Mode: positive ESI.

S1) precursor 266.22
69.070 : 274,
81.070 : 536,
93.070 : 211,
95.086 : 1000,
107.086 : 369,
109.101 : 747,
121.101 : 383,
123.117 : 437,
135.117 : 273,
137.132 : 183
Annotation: By mass alone: 69.070 C5H9+. No formula scored well. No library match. RT = 5.9 min

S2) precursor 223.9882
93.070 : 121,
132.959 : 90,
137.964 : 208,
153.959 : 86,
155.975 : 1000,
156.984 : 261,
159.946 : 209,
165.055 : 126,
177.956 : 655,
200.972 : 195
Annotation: Likely inorganic or metal-containing ion. RT = 5.9 min

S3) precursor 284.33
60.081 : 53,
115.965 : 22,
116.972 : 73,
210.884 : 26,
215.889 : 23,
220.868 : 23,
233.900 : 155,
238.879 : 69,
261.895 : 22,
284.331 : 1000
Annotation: No formula scored well. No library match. RT = 6.0 min

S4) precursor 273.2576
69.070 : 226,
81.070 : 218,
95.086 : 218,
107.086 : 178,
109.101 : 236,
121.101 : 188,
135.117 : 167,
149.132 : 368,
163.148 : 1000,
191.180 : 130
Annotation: By mass alone: 149.132 C11H17+, 135.117 C10H15+, 121.101 C9H13+, 109.101 C8H13+, 107.086 C8H11+, 95.086 C7H11+, 81.070 C6H9+, 69.070 C5H9+. No formula scored well. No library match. RT = 6.0 min

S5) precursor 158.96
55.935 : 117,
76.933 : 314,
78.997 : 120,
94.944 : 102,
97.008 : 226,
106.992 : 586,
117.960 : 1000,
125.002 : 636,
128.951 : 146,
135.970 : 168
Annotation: Probably not a sample metabolite as such: calcium adduct ion, CaC4H2NO2Na+. RT = 6.0 min

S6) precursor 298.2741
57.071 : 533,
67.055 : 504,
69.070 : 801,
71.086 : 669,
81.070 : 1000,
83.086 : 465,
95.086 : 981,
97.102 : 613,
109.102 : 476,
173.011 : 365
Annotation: By mass alone: 109.102 C8H13+, 97.102 C7H13+, 95.086 C7H11+, 83.086 C6H11+, 81.070 C6H9+, 71.086 C5H11+, 69.070 C5H9+. No formula scored well. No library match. RT = 6.1 min

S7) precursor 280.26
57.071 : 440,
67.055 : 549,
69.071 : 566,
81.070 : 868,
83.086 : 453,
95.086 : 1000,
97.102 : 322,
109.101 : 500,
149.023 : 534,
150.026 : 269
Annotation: By mass alone: 67.055 C5H7+. No formula scored well. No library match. RT = 6.1 min

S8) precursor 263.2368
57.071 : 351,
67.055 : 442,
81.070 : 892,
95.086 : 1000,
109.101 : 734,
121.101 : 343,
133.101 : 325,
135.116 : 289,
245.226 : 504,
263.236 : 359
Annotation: By mass alone: 121.101 C9H13+, 109.101 C8H13+, 95.086 C7H11+, 81.070 C6H9+. No formula scored well. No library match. RT = 6.1 min

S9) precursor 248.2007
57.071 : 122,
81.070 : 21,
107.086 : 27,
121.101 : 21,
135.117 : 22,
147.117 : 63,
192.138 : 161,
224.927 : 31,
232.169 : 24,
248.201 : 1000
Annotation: By mass alone: 147.117 C11H15+, 121.101 C9H13+, 107.086 C8H11+, 81.070 C6H9+. No formula scored well. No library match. RT = 6.1 min

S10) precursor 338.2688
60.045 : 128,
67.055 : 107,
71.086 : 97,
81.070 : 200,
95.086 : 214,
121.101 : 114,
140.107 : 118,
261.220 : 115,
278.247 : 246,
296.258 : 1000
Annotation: By mass alone: 140.107 C8H14NO+, 121.101 C9H13+, 95.086 C7H11+, 81.070 C6H9+, 71.086 C5H11+. No formula scored well. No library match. RT = 6.3 min

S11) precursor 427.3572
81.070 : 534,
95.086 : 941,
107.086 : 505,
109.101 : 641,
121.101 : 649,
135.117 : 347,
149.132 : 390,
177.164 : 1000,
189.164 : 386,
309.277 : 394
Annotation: By mass alone: 135.117 C10H15+, 121.101 C9H13+, 109.101 C8H13+, 107.086 C8H11+, 95.086 C7H11+, 81.070 C6H9+. No formula scored well. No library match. RT = 6.3 min

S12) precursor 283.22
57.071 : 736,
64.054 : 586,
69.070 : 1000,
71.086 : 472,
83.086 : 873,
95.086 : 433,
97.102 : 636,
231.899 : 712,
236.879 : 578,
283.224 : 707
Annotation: By mass alone: 97.102 C7H13+, 95.086 C7H11+, 83.086 C6H11+, 71.086 C5H11+, 69.070 C5H9+. No formula scored well. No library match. RT = 6.3 min

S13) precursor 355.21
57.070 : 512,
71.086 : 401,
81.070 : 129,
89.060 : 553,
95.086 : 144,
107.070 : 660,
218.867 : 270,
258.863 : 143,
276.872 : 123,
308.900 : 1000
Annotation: By mass alone: 107.070 C4H11O3+, 95.086 C7H11+, 89.060 C4H9O2+, 81.070 C6H9+, 71.086 C5H11+. No formula scored well. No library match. RT = 6.3 min

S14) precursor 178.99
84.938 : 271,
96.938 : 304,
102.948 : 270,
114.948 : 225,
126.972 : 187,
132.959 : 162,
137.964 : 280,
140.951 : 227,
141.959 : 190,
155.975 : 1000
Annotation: Likely inorganic or metal-containing ion. RT = 6.4 min

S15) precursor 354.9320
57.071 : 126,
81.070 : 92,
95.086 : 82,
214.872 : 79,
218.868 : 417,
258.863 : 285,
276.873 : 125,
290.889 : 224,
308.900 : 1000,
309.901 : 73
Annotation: Likely inorganic or metal-containing ion. RT = 6.4 min

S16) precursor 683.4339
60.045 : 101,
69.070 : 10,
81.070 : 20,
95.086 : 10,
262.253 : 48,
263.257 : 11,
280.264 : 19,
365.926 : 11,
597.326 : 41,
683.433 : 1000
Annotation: By mass alone: 95.086 C7H11+, 81.070 C6H9+, 69.070 C5H9+. No formula scored well. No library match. RT = 6.4 min

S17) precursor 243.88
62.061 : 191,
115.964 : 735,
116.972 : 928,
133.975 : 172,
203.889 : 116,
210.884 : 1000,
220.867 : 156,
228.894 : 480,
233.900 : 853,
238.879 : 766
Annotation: Likely inorganic or metal-containing ion. RT = 6.5 min

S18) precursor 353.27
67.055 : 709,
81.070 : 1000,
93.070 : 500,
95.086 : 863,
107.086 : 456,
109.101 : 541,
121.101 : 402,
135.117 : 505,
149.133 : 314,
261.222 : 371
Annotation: By mass alone: 149.133 C11H17+, 135.117 C10H15+, 121.101 C9H13+, 109.101 C8H13+, 107.086 C8H11+, 95.086 C7H11+, 93.070 C7H9+, 81.070 C6H9+. No formula scored well. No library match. RT = 6.5 min

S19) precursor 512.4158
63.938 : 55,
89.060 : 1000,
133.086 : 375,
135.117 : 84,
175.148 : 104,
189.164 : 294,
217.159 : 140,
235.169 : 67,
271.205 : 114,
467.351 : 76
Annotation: By mass alone: 135.117 C10H15+, 133.086 C6H13O3+, 89.060 C4H9O2+. No formula scored well. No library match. RT = 6.6 min

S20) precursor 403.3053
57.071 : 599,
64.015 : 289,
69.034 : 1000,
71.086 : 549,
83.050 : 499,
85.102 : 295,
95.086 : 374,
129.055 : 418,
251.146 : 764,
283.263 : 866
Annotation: By mass alone: 129.055 C6H9O3+, 95.086 C7H11+, 85.102 C6H13+, 83.050 C5H7O+, 71.086 C5H11+, 69.034 C4H5O+. No formula scored well. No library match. RT = 6.7 min

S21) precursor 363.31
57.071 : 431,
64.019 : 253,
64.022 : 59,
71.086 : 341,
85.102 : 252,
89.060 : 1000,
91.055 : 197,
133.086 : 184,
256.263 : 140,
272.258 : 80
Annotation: By mass alone: 133.086 C6H13O3+, 91.055 C7H7+, 89.060 C4H9O2+, 85.102 C6H13+, 71.086 C5H11+, 64.019 C4H2N+. No formula scored well. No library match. RT = 6.7 min

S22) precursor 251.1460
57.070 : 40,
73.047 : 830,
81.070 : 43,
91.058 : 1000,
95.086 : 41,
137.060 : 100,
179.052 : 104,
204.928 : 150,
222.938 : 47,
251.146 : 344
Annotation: Likely metal adduct ion. RT = 6.7 min

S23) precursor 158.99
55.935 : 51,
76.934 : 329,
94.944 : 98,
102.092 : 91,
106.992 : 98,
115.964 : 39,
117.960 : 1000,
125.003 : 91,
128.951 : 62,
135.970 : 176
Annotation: Likely inorganic or metal-containing ion. RT = 6.8 min

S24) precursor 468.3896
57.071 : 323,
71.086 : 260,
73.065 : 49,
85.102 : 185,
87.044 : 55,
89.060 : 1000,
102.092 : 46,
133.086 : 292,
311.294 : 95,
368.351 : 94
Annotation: By mass alone: 133.086 C6H13O3+, 89.060 C4H9O2+, 87.044 C4H7O2+, 85.102 C6H13+, 71.086 C5H11+. No formula scored well. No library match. RT = 6.8 min

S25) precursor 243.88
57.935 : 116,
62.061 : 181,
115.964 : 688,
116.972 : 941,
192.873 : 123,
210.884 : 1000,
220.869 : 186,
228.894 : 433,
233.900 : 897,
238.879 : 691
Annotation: Likely inorganic or metal-containing ion. RT = 6.9 min

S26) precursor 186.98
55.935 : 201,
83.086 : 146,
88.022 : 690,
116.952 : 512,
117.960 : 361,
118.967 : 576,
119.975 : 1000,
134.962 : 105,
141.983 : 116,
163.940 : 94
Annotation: Likely inorganic or metal-containing ion. RT = 6.9 min

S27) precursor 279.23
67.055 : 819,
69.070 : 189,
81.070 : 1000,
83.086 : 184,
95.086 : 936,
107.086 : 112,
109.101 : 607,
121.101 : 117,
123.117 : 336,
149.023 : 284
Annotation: By mass alone: 123.117 C9H15+, 121.101 C9H13+, 83.086 C6H11+, 69.070 C5H9+, 67.055 C5H7+. No formula scored well. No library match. RT = 6.9 min

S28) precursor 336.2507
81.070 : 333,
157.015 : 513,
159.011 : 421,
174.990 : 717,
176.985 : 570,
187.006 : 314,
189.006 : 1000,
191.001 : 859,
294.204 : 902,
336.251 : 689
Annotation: By mass alone: 81.070 C6H9+. No formula scored well. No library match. RT = 6.9 min

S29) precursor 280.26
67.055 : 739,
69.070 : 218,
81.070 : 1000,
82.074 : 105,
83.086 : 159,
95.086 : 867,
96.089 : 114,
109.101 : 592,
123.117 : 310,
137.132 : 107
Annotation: By mass alone: 69.070 C5H9+. No formula scored well. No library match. RT = 6.9 min

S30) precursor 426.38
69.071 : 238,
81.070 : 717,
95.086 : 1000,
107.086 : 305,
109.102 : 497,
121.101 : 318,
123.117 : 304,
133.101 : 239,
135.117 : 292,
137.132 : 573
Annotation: By mass alone: 137.132 C10H17+, 135.117 C10H15+, 133.101 C10H13+, 123.117 C9H15+, 121.101 C9H13+, 109.102 C8H13+, 107.086 C8H11+, 95.086 C7H11+, 81.070 C6H9+. No formula scored well. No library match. RT = 6.9 min

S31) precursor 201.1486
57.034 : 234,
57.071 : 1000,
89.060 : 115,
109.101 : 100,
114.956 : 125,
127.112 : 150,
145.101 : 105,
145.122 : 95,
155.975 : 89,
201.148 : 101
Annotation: By mass alone: 127.112 C8H15O+, 109.101 C8H13+, 89.060 C4H9O2+. No formula scored well. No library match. RT = 7.0 min

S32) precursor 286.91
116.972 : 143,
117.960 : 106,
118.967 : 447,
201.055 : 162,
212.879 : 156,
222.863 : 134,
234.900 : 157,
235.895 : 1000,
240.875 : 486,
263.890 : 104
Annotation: Likely inorganic or metal-containing ion. RT = 7.1 min

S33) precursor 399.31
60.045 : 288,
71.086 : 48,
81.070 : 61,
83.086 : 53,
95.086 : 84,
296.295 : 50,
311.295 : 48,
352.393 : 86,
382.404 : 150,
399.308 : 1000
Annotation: By mass alone: 95.086 C7H11+, 83.086 C6H11+, 81.070 C6H9+, 71.086 C5H11+. No formula scored well. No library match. RT = 7.1 min

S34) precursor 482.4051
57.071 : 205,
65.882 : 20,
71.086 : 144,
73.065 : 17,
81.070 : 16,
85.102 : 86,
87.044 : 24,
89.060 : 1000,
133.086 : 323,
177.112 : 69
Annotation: By mass alone: 133.086 C6H13O3+, 89.060 C4H9O2+, 85.102 C6H13+, 71.086 C5H11+. No formula scored well. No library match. RT = 7.2 min

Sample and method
Species: Euphorbiaceae
MS platform: Q-Exactive Plus
Preparation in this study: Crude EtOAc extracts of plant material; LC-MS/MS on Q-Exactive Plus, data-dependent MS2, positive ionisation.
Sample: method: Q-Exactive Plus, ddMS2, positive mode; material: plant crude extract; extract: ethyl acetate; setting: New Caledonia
Project: New Caledonian Euphorbiaceae part2
Accession: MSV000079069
